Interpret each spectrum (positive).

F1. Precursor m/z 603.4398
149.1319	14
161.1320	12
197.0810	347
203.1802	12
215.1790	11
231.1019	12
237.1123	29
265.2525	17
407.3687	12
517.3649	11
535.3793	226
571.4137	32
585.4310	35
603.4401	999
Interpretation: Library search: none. Ranked ion formulas (unconfirmed): C40H59O4+, score 0.81; C32H63N2O6S+, score 0.18. The first would be C40H58O4 as [M+H]+. Under C40H59O4+: fragments: 585.4310 C40H57O3+, 571.4137 C39H55O3+, 535.3793 C35H51O4+, 265.2525 C18H33O+, 237.1123 C13H17O4+, 197.0810 C10H13O4+. Mass differences fit C5H8 to 535.3793. tR 566 s.

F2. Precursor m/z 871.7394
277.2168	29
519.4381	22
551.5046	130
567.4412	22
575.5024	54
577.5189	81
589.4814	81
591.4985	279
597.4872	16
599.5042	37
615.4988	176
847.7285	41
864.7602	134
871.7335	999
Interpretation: Ion formula probably C55H99O7+. Another ion of the same compound would help confirm this. tR 567 s.

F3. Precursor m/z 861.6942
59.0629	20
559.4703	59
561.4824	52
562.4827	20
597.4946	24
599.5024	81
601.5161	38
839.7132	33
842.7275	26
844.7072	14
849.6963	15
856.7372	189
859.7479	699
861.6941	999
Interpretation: Composition C54H94NaO6+; not identified further. Another ion of the same compound would help confirm this. tR 594 s.

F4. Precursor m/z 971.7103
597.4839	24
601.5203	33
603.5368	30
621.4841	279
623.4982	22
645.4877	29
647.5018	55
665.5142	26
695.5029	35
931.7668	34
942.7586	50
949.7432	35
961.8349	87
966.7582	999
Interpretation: Ion formula probably C63H96NaO6+. Another ion of the same compound would help confirm this. tR 582 s.

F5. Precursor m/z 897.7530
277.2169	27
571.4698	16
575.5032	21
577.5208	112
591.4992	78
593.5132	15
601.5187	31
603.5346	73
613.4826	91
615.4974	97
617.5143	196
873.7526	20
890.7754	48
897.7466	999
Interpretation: Fragment formulas: 613.4826 C37H66NaO5+, 577.5208 C37H69O4+, 277.2169 C18H29O2+. Likely formula C55H102O7 ([M+Na]+, ion C55H102NaO7+). tR 569 s.

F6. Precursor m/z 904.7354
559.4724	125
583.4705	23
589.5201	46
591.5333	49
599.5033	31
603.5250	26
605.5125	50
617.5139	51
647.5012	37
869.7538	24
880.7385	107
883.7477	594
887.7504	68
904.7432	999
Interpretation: Fragment formulas: 617.5139 C39H69O5+, 605.5125 C38H69O5+, 559.4724 C36H63O4+. Ion formula probably C58H98NO6+. tR 584 s.

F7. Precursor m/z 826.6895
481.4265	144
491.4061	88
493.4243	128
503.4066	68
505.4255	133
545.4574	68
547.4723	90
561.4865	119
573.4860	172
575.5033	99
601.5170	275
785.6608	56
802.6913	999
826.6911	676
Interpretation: Peaks explained: 601.5170 C39H69O4+, 573.4860 C37H65O4+. Ion formula probably C52H92NO6+. tR 574 s.

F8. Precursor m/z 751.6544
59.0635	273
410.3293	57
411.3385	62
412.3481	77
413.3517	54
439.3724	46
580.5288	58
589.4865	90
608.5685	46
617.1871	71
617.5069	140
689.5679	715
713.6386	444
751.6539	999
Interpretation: Ion formula probably C45H87N2O6+. Another ion of the same compound would help confirm this. tR 551 s.

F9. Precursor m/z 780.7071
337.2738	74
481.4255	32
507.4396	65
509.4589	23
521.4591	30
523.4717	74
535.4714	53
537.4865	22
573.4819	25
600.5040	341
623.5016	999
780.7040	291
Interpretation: Fragments: 535.4714 C34H63O4+, 523.4717 C33H63O4+, 507.4396 C32H59O4+, 337.2738 C21H37O3+. Ion formula probably C48H94NO6+. Some main peaks are unassigned, so the spectrum may be mixed. tR 596 s.

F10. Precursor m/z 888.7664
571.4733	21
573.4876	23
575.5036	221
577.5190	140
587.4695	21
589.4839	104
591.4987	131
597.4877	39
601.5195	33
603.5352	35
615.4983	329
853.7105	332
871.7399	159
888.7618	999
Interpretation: Fragment formulas: 871.7399 C55H99O7+, 615.4983 C39H67O5+, 591.4987 C37H67O5+, 589.4839 C37H65O5+, 577.5190 C37H69O4+, 575.5036 C37H67O4+. Composition C55H102NO7+; not identified further. Class: Glycerolipids. tR 569 s.

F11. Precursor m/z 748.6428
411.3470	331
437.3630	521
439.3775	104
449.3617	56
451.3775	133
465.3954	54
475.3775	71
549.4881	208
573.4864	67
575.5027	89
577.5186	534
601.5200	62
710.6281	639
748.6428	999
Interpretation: Ion formula probably C46H86NO6+. This scan alone may not settle the call. tR 548 s.

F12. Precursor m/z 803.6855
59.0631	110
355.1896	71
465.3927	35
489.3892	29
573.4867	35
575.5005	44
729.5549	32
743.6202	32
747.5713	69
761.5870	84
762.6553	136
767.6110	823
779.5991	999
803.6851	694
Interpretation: Ion formula probably C49H91N2O6+. Another ion of the same compound would help confirm this. Some main peaks are unassigned, so the spectrum may be mixed. tR 559 s.

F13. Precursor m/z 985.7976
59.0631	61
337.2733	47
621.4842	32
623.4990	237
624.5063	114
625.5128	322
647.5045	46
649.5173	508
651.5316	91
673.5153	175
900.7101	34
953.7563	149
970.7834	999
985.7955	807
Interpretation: Ion formula probably C63H105N2O6+. Another ion of the same compound would help confirm this. tR 595 s.

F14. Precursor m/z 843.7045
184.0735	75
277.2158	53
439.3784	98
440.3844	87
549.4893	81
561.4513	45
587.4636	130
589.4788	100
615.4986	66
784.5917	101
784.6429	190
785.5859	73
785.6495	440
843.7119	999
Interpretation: Ion formula probably C53H95O7+. Another ion of the same compound would help confirm this. tR 546 s.

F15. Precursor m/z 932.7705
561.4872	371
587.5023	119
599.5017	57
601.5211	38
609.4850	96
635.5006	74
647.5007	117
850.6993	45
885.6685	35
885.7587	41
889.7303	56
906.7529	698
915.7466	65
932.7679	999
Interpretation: Main product ions: 906.7529 C58H100NO6+, 561.4872 C36H65O4+. Ion formula probably C60H102NO6+. Class: Glycerolipids. tR 594 s.

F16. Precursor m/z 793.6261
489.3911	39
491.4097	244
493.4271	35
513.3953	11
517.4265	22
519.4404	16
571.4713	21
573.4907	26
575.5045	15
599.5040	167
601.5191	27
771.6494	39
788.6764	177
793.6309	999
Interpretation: Ion formula probably C49H86NaO6+. tR 560 s.

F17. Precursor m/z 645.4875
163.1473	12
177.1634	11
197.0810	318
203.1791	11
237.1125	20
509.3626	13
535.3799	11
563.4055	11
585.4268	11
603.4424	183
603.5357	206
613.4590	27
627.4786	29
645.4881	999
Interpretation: Fragment formulas: 627.4786 C43H63O3+, 613.4590 C42H61O3+, 603.4424 C40H59O4+, 197.0810 C10H13O4+. Ion formula probably C43H65O4+. Class: Prenol lipids. tR 566 s.

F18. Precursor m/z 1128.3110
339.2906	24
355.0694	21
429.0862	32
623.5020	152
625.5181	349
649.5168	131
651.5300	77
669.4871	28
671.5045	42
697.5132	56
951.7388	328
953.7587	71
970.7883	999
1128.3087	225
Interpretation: Likely siloxane background ion. This scan alone may not settle the call. tR 604 s.

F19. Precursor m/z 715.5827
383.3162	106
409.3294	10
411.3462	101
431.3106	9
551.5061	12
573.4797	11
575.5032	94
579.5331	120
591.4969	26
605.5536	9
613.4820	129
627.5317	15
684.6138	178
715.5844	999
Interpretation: Ion formula probably C43H80NaO6+. Class: Glycerolipids. This scan alone may not settle the call. tR 553 s.

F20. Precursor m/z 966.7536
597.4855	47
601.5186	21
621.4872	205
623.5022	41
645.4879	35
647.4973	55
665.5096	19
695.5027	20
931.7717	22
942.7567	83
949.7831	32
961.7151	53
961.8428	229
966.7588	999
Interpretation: Ion formula probably C63H100NO6+. tR 582 s.

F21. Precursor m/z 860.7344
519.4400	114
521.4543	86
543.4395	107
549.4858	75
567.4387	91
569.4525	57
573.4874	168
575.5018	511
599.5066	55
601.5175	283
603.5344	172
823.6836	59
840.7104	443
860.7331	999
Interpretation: Assigned ions: 603.5344 C39H71O4+, 601.5175 C39H69O4+, 575.5018 C37H67O4+. Ion formula probably C53H98NO7+. tR 576 s.

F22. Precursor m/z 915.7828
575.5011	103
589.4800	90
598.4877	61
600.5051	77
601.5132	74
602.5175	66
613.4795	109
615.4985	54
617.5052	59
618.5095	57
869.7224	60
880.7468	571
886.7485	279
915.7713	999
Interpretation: Ion formula probably C57H104NO7+. The selected precursor is its M+1 isotope peak. tR 544 s.

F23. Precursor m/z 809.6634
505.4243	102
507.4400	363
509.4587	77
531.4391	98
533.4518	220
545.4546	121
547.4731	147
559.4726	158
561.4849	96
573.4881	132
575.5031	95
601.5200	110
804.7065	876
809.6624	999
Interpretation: Composition C50H90NaO6+; not identified further. Class: Glycerolipids. Another ion of the same compound would help confirm this. tR 583 s.

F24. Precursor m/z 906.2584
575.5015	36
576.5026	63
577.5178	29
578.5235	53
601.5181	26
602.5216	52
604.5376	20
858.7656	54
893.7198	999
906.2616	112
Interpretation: Likely siloxane background ion. This scan alone may not settle the call. tR 561 s.

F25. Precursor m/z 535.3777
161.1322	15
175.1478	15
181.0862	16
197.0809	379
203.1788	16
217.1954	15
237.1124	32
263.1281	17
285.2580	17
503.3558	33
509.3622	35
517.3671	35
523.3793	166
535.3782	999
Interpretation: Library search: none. Ranked ion formulas (unconfirmed): C35H51O4+, score 0.85. Under C35H51O4+: assigned ions: 517.3671 C35H49O3+, 197.0809 C10H13O4+. tR 566 s.

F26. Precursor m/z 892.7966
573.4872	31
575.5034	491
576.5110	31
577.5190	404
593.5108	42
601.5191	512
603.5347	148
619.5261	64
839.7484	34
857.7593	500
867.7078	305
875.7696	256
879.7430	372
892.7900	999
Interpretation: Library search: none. No confident formula. Mass differences fit NH3 to 875.7696, H2O + NH3 to 857.7593. tR 561 s.

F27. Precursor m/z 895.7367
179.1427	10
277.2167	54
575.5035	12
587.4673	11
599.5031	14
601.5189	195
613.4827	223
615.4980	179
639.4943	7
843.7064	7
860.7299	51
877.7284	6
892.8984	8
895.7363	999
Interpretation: Ion formula probably C57H99O7+. This scan alone may not settle the call. tR 551 s.
Chance of each structure for C57H98O7 [M+H]+: CCCCCCCC=CCC=CCCCCCCCCCCCC(=O)OCC1OC(OC2CCC3(C)C(=CCC4C3CCC3(C)C(C(C)CCCC(C)C)CCC43)C2)C(O)C(O)C1O: 10% | CCCCCCCCC=CCCCCCCCC(=O)OCCCCCCC(CCCCCCOC(=O)CCCCCCCC=CCCCCCCCC)OC(=O)Oc1ccc(C)cc1: 6% | CCCCCCCCC=CCCCCCCCCCCCC(=O)OCC1OC(OC2CCC3(C)C(=CCC4C3CCC3(C)C(C(C)C=CC(CC)C(C)C)CCC43)C2)C(O)C(O)C1O: 3% | not listed: 81%

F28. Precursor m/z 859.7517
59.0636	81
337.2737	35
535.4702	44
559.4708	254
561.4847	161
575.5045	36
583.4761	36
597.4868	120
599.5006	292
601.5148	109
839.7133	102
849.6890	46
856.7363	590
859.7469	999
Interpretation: Ion formula probably C53H99N2O6+. Another ion of the same compound would help confirm this. tR 593 s.

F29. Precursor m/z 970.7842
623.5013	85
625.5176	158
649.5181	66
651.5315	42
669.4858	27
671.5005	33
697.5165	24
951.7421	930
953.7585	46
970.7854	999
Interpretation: Main product ions: 625.5176 C41H69O4+, 623.5013 C41H67O4+. Composition C63H104NO6+; not identified further. tR 604 s.

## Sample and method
Species: Rattus norvegicus
Preparation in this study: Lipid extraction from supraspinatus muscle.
Setting: left shoulder
Material: supraspinatus muscle
Time: 30 days after surgery
Health: rotator cuff tear
Dataset: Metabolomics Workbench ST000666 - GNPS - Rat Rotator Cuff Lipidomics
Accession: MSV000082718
